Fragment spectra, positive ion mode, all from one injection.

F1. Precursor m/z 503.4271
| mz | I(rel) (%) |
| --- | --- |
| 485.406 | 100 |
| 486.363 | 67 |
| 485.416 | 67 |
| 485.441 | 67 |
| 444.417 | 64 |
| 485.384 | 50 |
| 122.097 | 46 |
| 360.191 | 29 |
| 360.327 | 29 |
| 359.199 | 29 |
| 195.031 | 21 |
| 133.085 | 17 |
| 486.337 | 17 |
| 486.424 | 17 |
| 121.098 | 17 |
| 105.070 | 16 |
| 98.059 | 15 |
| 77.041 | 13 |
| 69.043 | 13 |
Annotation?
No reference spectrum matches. No confident formula. Neutral losses: H2O to 485.416. Fragments with one fitting formula: 122.097 C8H12N+. RT = 608 s

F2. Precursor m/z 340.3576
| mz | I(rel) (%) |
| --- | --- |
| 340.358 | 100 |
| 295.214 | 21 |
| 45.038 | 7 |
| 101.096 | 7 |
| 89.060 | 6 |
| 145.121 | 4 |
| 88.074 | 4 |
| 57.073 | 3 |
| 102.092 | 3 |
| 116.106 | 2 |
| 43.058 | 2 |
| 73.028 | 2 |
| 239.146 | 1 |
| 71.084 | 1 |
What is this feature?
Tentative composition C22H46NO+. The call may need more than this one scan. RT = 615 s

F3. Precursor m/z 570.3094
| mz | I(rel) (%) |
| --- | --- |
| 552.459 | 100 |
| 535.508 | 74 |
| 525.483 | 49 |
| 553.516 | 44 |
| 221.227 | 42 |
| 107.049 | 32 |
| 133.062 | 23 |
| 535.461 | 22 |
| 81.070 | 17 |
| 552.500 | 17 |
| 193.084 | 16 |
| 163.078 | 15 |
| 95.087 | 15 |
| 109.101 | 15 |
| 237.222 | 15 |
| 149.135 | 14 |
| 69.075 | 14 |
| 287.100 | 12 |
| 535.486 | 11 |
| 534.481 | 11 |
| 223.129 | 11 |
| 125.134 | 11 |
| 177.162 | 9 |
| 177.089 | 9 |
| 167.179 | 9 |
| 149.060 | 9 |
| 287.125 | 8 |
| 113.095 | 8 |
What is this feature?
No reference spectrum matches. No confident formula. Fragments with one fitting formula: 167.179 C12H23+, 125.134 C9H17+, 95.087 C7H11+. RT = 616 s

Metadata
Source given for the study: unidentified soil organisms
Instrument: TripleTOF 5600
Material: soil
Method: positive mode, TripleTOF 5600
Study: Nitrogen deposition soil samples
Keywords: untargeted soil metabolomics
